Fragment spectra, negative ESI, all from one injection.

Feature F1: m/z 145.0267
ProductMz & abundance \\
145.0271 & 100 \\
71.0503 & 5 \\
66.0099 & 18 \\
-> The ion is C5HN6-. This scan alone may not settle the call. Observed at 578 s. Energy setting: 40.

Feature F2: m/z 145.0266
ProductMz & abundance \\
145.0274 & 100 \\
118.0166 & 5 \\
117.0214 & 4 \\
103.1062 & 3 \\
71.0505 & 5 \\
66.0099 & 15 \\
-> Ion C5HN6-, likely [M-H]- of C5H2N6; structure open. Observed at 584 s. Energy setting: 40.

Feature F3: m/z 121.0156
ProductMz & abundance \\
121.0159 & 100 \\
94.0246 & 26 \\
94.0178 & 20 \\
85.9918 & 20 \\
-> Best ion formula, uncertain: C4HN4O-. This scan alone may not settle the call. Observed at 587 s. Energy setting: 40.

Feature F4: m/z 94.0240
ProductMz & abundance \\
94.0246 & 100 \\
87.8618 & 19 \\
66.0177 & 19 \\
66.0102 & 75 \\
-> Ion C3HN4-, likely [M-H]- of C3H2N4; structure open. What was isolated is the M+1 isotope of that ion. The spectrum may be mixed. Observed at 590 s. Energy setting: 40.

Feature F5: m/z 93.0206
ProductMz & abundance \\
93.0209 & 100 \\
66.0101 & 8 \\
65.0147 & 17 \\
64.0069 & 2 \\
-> Ion C3HN4-, likely [M-H]- of C3H2N4; structure open. Observed at 594 s. Energy setting: 40.

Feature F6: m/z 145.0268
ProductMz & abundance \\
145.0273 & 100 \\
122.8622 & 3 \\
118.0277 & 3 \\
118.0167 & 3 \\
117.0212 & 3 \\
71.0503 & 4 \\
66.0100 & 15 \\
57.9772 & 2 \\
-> Ion C5HN6-, likely [M-H]- of C5H2N6; structure open. Observed at 595 s. Energy setting: 40.

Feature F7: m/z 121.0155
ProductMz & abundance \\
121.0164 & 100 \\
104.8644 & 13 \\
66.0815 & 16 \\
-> Best ion formula, uncertain: C4HN4O-. This scan alone may not settle the call. Observed at 598 s. Energy setting: 40.

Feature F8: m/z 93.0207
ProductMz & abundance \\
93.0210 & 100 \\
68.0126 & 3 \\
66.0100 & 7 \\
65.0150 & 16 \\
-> Ion C3HN4-, likely [M-H]- of C3H2N4; structure open. Observed at 599 s. Energy setting: 40.

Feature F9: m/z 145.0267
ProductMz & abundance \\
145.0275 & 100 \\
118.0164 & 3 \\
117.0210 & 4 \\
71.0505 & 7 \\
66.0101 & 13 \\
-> Ion C5HN6-, likely [M-H]- of C5H2N6; structure open. Observed at 600 s. Energy setting: 40.

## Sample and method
MS platform: Thermo Orbitrap Exploris 120
Sample metadata: run type: pooled QC; material: Tumor cells; chromatography: HILIC; Atlantis Premier BEH Z-HILIC Column (2.1 × 100 mm, 1.7 μm)
Title: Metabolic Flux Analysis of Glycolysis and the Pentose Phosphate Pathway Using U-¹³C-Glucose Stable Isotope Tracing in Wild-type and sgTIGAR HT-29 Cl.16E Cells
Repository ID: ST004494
